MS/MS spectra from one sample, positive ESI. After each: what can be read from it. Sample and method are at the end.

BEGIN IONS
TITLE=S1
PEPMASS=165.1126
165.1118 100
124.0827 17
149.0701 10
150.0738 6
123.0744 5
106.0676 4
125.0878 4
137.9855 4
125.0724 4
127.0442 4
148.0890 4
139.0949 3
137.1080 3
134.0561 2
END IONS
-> Ion formula probably C8H13N4+. A better scan would help confirm this. Eluted at 14.5 min.

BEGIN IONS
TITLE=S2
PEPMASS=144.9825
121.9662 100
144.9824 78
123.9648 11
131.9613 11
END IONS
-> Reads as inorganic or metal-containing ion. A better scan would help confirm this. (p = 0.55). Eluted at 14.6 min.

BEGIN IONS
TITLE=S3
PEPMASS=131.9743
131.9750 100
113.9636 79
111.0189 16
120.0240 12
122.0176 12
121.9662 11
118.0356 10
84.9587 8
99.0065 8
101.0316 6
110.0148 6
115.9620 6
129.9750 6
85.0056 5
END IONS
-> Probably not a sample metabolite as such: iron adduct ion, FeC2H6NO2+. A better scan would help confirm this. (p = 0.95). Eluted at 14.8 min.

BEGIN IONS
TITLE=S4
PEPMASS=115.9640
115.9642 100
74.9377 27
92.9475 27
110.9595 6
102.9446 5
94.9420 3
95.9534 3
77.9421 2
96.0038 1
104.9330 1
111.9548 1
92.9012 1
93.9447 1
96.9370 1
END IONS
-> Reads as inorganic or metal-containing ion. (p = 0.80). Eluted at 14.7 min.

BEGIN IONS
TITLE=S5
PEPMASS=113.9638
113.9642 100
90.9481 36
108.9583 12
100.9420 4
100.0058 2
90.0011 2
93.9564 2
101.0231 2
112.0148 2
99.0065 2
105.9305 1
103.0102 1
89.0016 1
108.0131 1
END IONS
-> Reads as inorganic or metal-containing ion. (p = 0.80). Eluted at 14.7 min.

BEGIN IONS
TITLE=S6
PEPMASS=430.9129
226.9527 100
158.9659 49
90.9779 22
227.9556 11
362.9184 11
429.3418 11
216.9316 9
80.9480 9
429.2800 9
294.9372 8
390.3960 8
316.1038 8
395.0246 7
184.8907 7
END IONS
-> Reads as inorganic or metal-containing ion. A better scan would help confirm this. (p = 0.78). Eluted at 14.5 min.

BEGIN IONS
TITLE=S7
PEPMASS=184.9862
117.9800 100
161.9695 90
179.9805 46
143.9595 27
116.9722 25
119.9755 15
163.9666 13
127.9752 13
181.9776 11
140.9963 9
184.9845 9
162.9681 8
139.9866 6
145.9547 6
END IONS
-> Reads as inorganic or metal-containing ion. (p = 0.80). Eluted at 14.7 min.

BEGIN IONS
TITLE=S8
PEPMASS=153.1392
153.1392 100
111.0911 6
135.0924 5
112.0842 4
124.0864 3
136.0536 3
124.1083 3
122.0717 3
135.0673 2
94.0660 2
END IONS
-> Ion formula C9H17N2+; adduct and structure open. A better scan would help confirm this. Eluted at 14.6 min.

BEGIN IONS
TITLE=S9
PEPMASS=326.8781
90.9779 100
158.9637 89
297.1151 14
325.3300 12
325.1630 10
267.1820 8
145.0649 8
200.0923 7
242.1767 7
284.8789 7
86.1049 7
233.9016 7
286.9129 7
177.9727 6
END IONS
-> Reads as inorganic or metal-containing ion. A better scan would help confirm this. (p = 0.71). Eluted at 14.5 min.

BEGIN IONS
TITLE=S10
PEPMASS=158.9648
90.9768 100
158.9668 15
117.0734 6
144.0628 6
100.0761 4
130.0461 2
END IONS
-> Probably not a sample metabolite as such: salt cluster ion, C2H2O4Na3+. A better scan would help confirm this. (p = 0.95). Eluted at 14.5 min.

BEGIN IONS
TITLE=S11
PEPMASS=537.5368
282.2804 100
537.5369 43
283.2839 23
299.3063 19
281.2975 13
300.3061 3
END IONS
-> [M+H]+ of C34H68N2O2; a weak lead is N-[2-(hexadecanoylamino)ethyl]hexadecanamide, CCCCCCCCCCCCCCCC(=O)NCCNC(=O)CCCCCCCCCCCCCCC or something close to it. Class: Fatty Acyls. A better scan would help confirm this. (p = 0.60). Eluted at 14.2 min.
Fragment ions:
  m/z 282.2804 C18H36NO+
  m/z 299.3063 C18H39N2O+
  m/z 537.5369 precursor
Structure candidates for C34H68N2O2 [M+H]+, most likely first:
  N-[2-(hexadecanoylamino)ethyl]hexadecanamide, CCCCCCCCCCCCCCCC(=O)NCCNC(=O)CCCCCCCCCCCCCCC (0.60)
  other (0.40)

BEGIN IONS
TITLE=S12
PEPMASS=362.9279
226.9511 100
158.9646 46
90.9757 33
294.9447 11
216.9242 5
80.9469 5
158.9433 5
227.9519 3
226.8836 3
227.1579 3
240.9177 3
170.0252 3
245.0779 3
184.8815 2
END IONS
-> Reads as inorganic or metal-containing ion. (p = 0.80). Eluted at 14.6 min.

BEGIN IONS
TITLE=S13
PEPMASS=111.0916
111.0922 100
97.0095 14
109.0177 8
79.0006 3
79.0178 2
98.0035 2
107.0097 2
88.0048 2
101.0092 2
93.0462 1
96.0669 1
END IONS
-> Ion formula probably C6H11N2+. A better scan would help confirm this. Eluted at 14.6 min.

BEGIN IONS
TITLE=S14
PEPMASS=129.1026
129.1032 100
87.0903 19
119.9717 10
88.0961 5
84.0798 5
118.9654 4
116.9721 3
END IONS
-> Ion C6H13N2O+, likely [M+H]+ of C6H12N2O; structure open. Class: Carboxylic acids and derivatives. A better scan would help confirm this. (p = 0.87). Eluted at 14.6 min.
Fragment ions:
  m/z 84.0798 C5H10N+ (loss of CH3NO)
  m/z 87.0903 C4H11N2+ (loss of C2H2O)
  m/z 129.1032 precursor
Structure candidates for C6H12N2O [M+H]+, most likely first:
  NC1CCCCNC1=O (0.30)
  1-Acetylpiperazine, CC(=O)N1CCNCC1 (0.05)
  other (0.65)

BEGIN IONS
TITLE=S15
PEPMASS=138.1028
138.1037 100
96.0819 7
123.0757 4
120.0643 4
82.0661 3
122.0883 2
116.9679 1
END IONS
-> [M+H]+ of C7H11N3; best candidate, uncertain: 2,4,6-triaminotoluene, Cc1c(N)cc(N)cc1N. Eluted at 14.6 min.

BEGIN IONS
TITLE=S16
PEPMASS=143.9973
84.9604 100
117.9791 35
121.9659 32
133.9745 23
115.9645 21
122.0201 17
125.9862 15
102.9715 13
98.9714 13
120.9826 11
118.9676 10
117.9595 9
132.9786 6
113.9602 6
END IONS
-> Reads as inorganic or metal-containing ion. (p = 0.80). Eluted at 14.7 min.

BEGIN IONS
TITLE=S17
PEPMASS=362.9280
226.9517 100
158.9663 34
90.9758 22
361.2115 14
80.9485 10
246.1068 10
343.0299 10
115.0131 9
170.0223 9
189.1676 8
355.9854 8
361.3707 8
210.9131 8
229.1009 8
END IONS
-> Reads as inorganic or metal-containing ion. A better scan would help confirm this. (p = 0.76). Eluted at 14.0 min.

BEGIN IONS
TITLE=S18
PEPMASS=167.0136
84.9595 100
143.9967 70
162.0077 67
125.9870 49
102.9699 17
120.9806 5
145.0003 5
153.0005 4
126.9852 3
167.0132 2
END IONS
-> Probably not a sample metabolite as such: manganese adduct ion, MnC6H10NO+. (p = 0.63). Eluted at 14.7 min.

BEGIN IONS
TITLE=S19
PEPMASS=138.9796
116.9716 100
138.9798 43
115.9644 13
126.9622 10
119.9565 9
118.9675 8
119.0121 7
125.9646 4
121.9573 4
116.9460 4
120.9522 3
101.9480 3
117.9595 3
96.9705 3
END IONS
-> Reads as inorganic or metal-containing ion. (p = 0.80). Eluted at 14.7 min.

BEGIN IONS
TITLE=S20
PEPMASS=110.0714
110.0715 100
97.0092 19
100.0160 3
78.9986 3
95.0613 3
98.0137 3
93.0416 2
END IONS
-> Ion formula C5H8N3+; adduct and structure open. A better scan would help confirm this. Eluted at 14.6 min.

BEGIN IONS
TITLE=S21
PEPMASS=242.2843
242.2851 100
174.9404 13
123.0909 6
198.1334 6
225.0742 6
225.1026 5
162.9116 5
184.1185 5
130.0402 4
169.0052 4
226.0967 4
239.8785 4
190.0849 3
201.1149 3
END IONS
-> Ion formula probably C16H36N+. Eluted at 14.6 min.

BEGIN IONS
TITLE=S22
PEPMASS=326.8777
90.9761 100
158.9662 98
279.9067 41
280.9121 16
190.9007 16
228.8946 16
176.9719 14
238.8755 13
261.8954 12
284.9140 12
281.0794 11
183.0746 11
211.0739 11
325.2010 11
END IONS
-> Probably not a sample metabolite as such: salt cluster ion, C2H6O6Cl2Na4K+. A better scan would help confirm this. (p = 0.95). Eluted at 14.0 min.

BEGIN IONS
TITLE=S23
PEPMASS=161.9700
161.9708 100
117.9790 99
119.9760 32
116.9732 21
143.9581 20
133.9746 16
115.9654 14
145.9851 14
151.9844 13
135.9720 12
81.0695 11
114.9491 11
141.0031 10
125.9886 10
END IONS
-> Reads as inorganic or metal-containing ion. A better scan would help confirm this. (p = 0.78). Eluted at 14.7 min.

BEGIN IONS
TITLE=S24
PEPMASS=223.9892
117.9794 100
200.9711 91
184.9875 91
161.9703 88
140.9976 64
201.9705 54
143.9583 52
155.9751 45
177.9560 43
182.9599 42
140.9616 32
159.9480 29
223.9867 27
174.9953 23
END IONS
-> Reads as inorganic or metal-containing ion. (p = 0.80). Eluted at 14.7 min.

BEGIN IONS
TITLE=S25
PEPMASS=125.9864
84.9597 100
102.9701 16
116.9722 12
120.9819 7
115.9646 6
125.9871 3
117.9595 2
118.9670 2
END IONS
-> Reads as inorganic or metal-containing ion. (p = 0.80). Eluted at 14.7 min.

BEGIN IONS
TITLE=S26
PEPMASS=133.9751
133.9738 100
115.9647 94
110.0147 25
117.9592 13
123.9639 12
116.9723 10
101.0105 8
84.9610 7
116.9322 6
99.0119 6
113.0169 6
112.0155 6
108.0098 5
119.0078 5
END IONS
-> Reads as inorganic or metal-containing ion. (p = 0.80). Eluted at 14.7 min.

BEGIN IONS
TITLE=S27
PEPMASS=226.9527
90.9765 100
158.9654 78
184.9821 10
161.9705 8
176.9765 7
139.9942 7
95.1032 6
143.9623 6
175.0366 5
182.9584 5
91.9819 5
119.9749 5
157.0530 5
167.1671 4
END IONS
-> Reads as inorganic or metal-containing ion. (p = 0.80). Eluted at 14.5 min.

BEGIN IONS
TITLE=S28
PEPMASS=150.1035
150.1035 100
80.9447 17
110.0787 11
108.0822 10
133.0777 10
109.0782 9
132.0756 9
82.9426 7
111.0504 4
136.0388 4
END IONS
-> Ion formula probably C8H12N3+. A better scan would help confirm this. Eluted at 14.3 min.

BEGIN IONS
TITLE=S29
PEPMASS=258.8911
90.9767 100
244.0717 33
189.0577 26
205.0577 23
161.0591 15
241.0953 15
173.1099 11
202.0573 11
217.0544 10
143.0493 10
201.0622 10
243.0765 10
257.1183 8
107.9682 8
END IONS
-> Probably not a sample metabolite as such: salt cluster ion, CH5O4Cl2Na3K+. A better scan would help confirm this. (p = 0.92). Eluted at 14.5 min.

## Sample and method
Organism: Citrus sinensis
Instrument: maXis 4G
Preparation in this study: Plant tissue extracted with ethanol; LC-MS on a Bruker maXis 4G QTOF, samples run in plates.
This injection: strain: Hamlin; material: Roots; health: Survivor; genotype: rootstock: Swingle; hlb disease rating: 1.5
Title: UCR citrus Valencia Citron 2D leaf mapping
